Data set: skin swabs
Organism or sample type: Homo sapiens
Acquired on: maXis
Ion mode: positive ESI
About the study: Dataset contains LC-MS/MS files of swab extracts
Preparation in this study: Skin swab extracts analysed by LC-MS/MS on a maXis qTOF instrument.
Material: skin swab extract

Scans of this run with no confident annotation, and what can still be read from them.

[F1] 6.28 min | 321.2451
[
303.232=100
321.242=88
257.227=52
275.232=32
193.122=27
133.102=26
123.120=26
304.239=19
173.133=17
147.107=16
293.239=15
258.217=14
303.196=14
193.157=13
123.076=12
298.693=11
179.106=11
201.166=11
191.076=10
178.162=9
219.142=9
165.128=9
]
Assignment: Ion C20H33O3+, likely [M+H]+ of C20H32O3; structure open. (p = 0.78).
Peak formulas, by exact mass: 133.102 C10H13+; 165.128 C11H17O+; 173.133 C13H17+; 179.106 C11H15O2+; 193.122 C12H17O2+; 193.157 C13H21O+; 201.166 C15H21+; 257.227 C19H29+; 303.232 C20H31O2+; 321.242 precursor

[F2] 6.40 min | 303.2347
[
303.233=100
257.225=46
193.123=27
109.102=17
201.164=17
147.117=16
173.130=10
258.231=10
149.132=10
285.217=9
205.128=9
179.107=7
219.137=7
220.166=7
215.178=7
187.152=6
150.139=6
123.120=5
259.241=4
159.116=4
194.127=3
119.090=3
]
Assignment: Composition C20H31O2+; not identified further. This scan alone may not settle the call. (p = 0.95).
Peak formulas, by exact mass: 109.102 C8H13+; 147.117 C11H15+; 149.132 C11H17+; 159.116 C12H15+; 179.107 C11H15O2+; 193.123 C12H17O2+; 201.164 C15H21+; 215.178 C16H23+; 219.137 C14H19O2+; 257.225 C19H29+; 259.241 C19H31+; 303.233 precursor
Ranked candidates for C20H30O2 [M+H]+: (5xi,9xi,13alpha)-Pimara-7,15-dien-18-oic acid, C=CC1(C)CCC2C(=CCC3C(C)(C(=O)O)CCCC23C)C1 12%; other 88%

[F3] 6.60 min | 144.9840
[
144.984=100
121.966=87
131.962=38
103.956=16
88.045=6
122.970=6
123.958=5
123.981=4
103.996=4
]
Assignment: Ion formula probably C5H2N2NaS+. This scan alone may not settle the call. Much of the strong signal is not assigned to this ion.

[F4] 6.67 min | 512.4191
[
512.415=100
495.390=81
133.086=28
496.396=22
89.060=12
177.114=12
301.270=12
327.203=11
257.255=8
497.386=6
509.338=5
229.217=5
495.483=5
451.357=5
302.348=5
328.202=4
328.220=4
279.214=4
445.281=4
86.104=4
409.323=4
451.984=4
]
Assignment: Ion formula probably C26H58NO8+. This scan alone may not settle the call. (p = 0.73).
Peak formulas, by exact mass: 89.060 C4H9O2+; 133.086 C6H13O3+; 177.114 C8H17O4+; 229.217 C14H29O2+; 279.214 C14H31O5+; 327.203 C14H31O8+; 495.390 C26H55O8+; 512.415 precursor
Ranked candidates for C26H54O8 [M+NH4]+: Dodecylheptaglycol, CCCCCCCCCCCCOCCOCCOCCOCCOCCOCCOCCO 24%; other 76%

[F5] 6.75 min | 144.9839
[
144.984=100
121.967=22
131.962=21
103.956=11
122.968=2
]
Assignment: Likely chromium adduct ion: CrC2H7NO3+. (p = 0.86)

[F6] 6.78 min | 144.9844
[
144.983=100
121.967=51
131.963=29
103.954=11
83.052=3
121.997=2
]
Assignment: Likely chromium adduct ion: CrC2H7NO3+. (p = 0.86)

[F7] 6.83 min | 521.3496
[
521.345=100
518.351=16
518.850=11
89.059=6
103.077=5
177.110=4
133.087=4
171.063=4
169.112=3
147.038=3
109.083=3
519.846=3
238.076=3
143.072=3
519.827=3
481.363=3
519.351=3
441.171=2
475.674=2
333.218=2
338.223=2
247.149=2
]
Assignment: By mass alone: 89.059 C4H9O2+. Often a marker: 89.059 (polyethylene glycol unit); isomers are possible.

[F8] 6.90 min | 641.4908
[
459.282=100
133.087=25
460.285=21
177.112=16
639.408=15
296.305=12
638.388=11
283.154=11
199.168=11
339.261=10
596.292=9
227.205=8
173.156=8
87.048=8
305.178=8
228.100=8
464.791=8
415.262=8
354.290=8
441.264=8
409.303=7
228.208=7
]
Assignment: Ion C33H69O11+, likely [M+H]+ of C33H68O11; structure open. Class: Organooxygen compounds. This scan alone may not settle the call. (p = 0.88).
Peak formulas, by exact mass: 133.087 C6H13O3+; 177.112 C8H17O4+; 199.168 C12H23O2+; 283.154 C15H23O5+; 441.264 C20H41O10+; 459.282 C20H43O11+
Ranked candidates for C33H68O11 [M+H]+: CCCCCCCCCCCC(C)OCCOCCOCCOCCOCCOCCOCCOCCOCCOCCO 19%; C13-Alcohol-10-ethoxylate, CCCCCCCCCCCCCOCCOCCOCCOCCOCCOCCOCCOCCOCCOCCO 4%; other 77%

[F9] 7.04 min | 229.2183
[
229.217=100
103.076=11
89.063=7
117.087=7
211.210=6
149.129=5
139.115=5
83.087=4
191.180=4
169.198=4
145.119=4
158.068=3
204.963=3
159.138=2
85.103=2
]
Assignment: Ion formula probably C14H29O2+.

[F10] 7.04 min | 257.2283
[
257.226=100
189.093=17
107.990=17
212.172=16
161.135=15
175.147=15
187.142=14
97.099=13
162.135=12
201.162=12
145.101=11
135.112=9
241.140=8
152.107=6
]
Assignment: Ion formula probably C19H29+. This scan alone may not settle the call.

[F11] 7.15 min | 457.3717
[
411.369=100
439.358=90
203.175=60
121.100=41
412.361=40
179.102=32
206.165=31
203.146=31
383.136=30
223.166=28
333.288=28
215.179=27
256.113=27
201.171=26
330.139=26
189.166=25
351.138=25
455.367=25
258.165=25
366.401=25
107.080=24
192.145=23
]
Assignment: Ion formula probably C30H49O3+. This scan alone may not settle the call. Much of the strong signal is not assigned to this ion.

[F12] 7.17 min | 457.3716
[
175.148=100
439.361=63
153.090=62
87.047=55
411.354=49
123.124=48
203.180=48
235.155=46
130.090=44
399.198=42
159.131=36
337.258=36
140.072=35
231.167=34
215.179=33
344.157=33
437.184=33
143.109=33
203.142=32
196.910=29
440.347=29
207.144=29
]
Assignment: Ion formula probably C30H49O3+. This scan alone may not settle the call. Much of the strong signal is not assigned to this ion.

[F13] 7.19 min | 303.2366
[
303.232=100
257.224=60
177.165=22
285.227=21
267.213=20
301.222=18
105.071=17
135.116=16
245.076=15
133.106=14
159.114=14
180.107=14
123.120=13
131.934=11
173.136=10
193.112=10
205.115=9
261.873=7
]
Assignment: Formula candidates: C14H31N4O3+ (49% of fragment height). Precursor loses H2O to 285.227, 2 H2O to 267.213.

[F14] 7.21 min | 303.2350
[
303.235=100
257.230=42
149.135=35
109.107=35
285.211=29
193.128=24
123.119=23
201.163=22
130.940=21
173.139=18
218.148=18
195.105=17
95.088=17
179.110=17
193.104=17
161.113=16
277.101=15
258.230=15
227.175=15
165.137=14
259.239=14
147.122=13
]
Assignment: Ion formula probably C20H31O2+. This scan alone may not settle the call. Much of the strong signal is not assigned to this ion.

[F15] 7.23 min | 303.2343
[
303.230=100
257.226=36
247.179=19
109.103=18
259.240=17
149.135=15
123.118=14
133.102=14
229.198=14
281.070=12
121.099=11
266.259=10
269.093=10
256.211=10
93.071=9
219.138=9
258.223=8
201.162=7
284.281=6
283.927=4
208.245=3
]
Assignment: Ion formula probably C20H31O2+.

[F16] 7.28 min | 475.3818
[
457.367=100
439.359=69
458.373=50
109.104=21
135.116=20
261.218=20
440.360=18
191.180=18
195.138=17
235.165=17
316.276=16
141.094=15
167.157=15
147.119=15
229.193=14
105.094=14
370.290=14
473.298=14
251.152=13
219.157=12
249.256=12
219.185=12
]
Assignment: Ion formula probably C30H51O4+. (p = 0.58).
Peak formulas, by exact mass: 135.116 C10H15+; 191.180 C14H23+; 195.138 C12H19O2+; 219.157 C11H23O4+; 229.193 C17H25+; 249.256 C18H33+; 261.218 C18H29O+; 439.359 C30H47O2+; 457.367 C30H49O3+

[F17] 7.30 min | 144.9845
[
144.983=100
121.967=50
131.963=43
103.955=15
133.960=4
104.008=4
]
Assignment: Likely chromium adduct ion: CrC2H7NO3+. (p = 0.86)

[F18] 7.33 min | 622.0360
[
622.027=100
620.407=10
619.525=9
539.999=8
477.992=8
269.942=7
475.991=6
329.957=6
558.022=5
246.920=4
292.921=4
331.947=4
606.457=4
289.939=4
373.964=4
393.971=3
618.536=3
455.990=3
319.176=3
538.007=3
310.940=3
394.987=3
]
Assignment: Precursor loses CH2O2 + H2O to 558.022.

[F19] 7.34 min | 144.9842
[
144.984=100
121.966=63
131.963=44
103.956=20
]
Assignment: Likely chromium adduct ion: CrC2H7NO3+. (p = 0.86)

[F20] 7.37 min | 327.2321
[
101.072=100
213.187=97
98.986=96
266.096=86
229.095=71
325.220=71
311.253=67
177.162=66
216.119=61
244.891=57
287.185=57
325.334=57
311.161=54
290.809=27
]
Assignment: Composition C20H32NaO2+; not identified further. This ion alone may not settle the call. Much of the strong signal is not assigned to this ion.

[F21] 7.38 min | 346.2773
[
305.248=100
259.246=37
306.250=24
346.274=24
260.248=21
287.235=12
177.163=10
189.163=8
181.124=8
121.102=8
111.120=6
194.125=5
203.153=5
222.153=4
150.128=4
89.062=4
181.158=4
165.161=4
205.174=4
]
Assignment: Ion formula probably C22H36NO2+. (p = 0.65).
Peak formulas, by exact mass: 121.102 C9H13+; 150.128 C10H16N+; 177.163 C13H21+; 181.124 C11H17O2+; 181.158 C12H21O+; 189.163 C14H21+; 287.235 C20H31O+; 305.248 C20H33O2+; 346.274 precursor

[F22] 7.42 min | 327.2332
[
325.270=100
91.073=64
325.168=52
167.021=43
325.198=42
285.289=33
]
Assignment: Ion formula probably C20H32NaO2+. This ion alone may not settle the call.
